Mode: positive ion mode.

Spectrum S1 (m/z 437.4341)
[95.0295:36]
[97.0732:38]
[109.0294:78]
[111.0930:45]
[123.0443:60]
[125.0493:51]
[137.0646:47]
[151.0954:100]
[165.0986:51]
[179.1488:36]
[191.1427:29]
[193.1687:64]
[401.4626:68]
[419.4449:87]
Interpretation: Composition C29H57O2+; not identified further. A better scan would help confirm this. Much of the strong signal is not assigned to this ion. Retention time: 37.9 min.

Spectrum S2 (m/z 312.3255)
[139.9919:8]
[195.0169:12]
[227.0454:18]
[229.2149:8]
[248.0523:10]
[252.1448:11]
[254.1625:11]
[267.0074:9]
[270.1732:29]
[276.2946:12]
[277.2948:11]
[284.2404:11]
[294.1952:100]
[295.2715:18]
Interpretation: Ion formula probably C20H42NO+. A better scan would help confirm this. Retention time: 38.0 min.

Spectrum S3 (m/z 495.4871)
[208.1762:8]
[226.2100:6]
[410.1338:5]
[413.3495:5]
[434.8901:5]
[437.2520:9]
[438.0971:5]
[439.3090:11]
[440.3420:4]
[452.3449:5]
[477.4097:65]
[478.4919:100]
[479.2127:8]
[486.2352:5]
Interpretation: Composition C31H63N2O2+; not identified further. A better scan would help confirm this. Much of the strong signal is not assigned to this ion. Retention time: 38.2 min.

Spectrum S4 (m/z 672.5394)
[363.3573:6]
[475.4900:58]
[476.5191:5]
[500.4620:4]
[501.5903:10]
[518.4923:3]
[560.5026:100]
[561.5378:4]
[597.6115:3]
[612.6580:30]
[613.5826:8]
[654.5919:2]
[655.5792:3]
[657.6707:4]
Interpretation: Tentative formulas, best first: C38H74NO8+, score 0.54. If right, neutral C38H73NO8, [M+H]+. If C38H74NO8+: fragments: 560.5026 C36H66NO3+, 476.5191 C33H66N+, 475.4900 C33H63O+. Retention time: 38.2 min.

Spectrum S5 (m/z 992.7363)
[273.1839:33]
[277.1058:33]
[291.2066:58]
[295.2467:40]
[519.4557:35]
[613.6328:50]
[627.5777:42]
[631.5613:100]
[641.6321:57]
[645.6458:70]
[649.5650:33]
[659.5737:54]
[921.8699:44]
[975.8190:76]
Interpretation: Ion formula probably C57H102NO12+. A better scan would help confirm this. Retention time: 38.3 min.

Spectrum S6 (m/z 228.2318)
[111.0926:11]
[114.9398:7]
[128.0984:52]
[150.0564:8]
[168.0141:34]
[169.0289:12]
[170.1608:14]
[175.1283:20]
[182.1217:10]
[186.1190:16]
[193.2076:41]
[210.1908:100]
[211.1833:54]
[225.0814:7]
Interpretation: Ion formula probably C14H30NO+. Much of the strong signal is not assigned to this ion. Retention time: 38.3 min.

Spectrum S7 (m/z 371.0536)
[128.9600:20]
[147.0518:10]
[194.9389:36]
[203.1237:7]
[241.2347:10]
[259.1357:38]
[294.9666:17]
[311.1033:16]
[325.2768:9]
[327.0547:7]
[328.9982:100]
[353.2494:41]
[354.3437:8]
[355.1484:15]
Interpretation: Reads as metal adduct ion. A better scan would help confirm this. Retention time: 38.6 min.

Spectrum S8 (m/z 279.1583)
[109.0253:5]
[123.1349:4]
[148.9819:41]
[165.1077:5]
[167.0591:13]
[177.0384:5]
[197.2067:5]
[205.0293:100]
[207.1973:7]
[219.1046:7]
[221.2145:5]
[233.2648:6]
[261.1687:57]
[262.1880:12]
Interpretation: Composition C16H23O4+; not identified further. A better scan would help confirm this. Much of the strong signal is not assigned to this ion. Retention time: 38.7 min.

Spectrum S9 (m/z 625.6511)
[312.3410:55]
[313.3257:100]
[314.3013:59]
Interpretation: Ion formula probably C40H83N2O2+. What was isolated is the M+2 isotope of that ion. Retention time: 39.0 min.

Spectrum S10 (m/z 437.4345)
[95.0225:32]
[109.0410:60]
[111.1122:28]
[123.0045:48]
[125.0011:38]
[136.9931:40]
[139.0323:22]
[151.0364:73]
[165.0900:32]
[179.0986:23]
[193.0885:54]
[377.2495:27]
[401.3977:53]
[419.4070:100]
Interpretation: Composition C29H57O2+; not identified further. A better scan would help confirm this. Much of the strong signal is not assigned to this ion. Retention time: 39.0 min.

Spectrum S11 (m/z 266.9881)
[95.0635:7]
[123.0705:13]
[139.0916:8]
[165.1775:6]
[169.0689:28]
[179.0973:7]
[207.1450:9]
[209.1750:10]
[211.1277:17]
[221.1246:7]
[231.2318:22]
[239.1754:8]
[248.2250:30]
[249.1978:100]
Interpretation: Reads as inorganic or metal-containing ion. A better scan would help confirm this. Retention time: 39.2 min.

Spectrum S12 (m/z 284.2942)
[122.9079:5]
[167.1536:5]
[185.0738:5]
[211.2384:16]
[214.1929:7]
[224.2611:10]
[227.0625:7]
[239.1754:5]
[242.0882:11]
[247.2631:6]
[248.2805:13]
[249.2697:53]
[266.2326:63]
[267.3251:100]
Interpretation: Ion formula probably C18H38NO+. Much of the strong signal is not assigned to this ion. Retention time: 39.3 min.

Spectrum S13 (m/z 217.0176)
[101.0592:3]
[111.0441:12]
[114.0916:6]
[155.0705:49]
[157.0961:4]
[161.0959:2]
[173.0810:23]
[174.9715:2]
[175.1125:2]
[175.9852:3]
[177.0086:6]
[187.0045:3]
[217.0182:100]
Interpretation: Low-mass fragments fit 111.0441 C6H7O2+. Retention time: 39.6 min.

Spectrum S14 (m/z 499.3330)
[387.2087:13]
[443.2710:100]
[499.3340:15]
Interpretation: Mass differences fit C4H8 to 443.2710. Assigned ions: 443.2710 C27H40O3P+, 387.2087 C23H32O3P+. Ion formula probably C31H48O3P+. Class: Benzene and substituted derivatives. Retention time: 39.7 min.

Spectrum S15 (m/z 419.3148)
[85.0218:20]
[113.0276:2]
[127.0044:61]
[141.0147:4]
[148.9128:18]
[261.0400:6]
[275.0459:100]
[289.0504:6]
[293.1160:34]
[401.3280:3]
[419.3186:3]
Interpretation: Ion formula probably C26H43O4+. A better scan would help confirm this. Much of the strong signal is not assigned to this ion. Retention time: 39.8 min.

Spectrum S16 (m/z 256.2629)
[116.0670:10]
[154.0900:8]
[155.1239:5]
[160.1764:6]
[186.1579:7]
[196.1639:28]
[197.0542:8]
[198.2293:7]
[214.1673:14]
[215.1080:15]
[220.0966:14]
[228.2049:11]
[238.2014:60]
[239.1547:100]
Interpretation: Ion formula probably C16H34NO+. Much of the strong signal is not assigned to this ion. Retention time: 40.0 min.

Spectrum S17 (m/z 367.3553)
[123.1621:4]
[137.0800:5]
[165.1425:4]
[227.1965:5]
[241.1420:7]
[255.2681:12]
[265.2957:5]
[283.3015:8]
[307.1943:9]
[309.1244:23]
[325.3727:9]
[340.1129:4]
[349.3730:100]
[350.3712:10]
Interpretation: Composition C24H47O2+; not identified further. A better scan would help confirm this. Much of the strong signal is not assigned to this ion. Retention time: 40.0 min.

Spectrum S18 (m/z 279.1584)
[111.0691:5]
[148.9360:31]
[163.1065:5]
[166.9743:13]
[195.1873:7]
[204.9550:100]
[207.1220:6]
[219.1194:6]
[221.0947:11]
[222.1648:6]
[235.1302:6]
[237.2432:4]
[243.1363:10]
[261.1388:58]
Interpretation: Composition C16H23O4+; not identified further. A better scan would help confirm this. Much of the strong signal is not assigned to this ion. Retention time: 40.0 min.

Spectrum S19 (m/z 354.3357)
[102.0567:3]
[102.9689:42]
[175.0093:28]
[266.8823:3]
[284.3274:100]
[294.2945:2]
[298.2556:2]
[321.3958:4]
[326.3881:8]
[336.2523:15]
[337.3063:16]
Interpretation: Ion formula probably C22H44NO2+. Much of the strong signal is not assigned to this ion. Retention time: 40.0 min.

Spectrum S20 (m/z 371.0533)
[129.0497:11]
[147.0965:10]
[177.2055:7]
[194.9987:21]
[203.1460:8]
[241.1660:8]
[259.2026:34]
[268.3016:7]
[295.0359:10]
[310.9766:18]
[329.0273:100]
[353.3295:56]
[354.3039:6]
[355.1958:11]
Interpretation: Reads as metal adduct ion. A better scan would help confirm this. Retention time: 40.1 min.

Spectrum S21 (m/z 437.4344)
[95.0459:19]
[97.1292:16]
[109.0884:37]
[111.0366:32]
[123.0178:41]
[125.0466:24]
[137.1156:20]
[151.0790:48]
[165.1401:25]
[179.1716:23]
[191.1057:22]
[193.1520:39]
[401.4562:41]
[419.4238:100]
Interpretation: Ion formula probably C29H57O2+. Much of the strong signal is not assigned to this ion. Retention time: 40.1 min.

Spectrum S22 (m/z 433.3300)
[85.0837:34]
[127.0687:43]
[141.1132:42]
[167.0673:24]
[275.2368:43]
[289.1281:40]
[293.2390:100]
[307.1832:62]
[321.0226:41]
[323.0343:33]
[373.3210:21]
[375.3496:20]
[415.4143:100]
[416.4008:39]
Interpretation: Ion formula probably C27H45O4+. Much of the strong signal is not assigned to this ion. Retention time: 40.1 min.

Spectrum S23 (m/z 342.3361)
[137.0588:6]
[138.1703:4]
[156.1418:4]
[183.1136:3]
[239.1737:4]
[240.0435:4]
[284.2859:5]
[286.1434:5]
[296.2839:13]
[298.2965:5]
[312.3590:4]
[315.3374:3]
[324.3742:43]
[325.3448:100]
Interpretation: Ion formula probably C21H44NO2+. Much of the strong signal is not assigned to this ion. Retention time: 40.2 min.

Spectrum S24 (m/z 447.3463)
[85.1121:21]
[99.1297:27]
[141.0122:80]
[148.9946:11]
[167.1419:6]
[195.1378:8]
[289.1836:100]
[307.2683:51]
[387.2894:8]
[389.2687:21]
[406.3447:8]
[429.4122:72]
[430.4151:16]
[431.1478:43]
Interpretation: Fragments: 389.2687 C24H37O4+, 195.1378 C12H19O2+. Ion formula probably C28H47O4+. Much of the strong signal is not assigned to this ion. Retention time: 40.2 min.

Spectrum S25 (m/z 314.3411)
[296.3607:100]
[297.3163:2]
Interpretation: Ion formula probably C20H44NO+. A better scan would help confirm this. Retention time: 40.2 min.

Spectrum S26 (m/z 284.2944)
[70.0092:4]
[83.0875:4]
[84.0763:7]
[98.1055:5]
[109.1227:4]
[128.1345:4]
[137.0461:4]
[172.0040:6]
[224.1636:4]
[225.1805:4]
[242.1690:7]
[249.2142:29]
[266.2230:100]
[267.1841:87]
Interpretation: Ion formula probably C18H38NO+. Much of the strong signal is not assigned to this ion. Retention time: 40.3 min.

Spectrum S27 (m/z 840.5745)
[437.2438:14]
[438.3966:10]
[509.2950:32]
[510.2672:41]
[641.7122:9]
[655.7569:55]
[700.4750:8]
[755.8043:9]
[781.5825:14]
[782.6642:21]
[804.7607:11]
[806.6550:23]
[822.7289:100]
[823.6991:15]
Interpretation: Ion formula probably C46H83NO10P+. A better scan would help confirm this. Retention time: 40.3 min.

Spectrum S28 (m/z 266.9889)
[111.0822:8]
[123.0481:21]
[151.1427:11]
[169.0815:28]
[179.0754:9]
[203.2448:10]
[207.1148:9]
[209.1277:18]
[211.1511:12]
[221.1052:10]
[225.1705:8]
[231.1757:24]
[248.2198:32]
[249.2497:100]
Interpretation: Reads as inorganic or metal-containing ion. A better scan would help confirm this. Retention time: 40.4 min.

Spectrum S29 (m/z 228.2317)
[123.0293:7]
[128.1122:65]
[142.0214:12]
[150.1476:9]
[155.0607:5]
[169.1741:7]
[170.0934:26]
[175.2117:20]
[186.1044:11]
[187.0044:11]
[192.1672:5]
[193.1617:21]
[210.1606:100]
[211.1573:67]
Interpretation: Ion formula probably C14H30NO+. Much of the strong signal is not assigned to this ion. Retention time: 40.5 min.

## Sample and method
Sample origin: Homo sapiens
Mass spectrometer: LTQ Orbitrap Velos
Treatment: mock infection
Method: lipidomics, positive mode
Time: 0 hours
Material: Calu-3 2B4 cells
Title: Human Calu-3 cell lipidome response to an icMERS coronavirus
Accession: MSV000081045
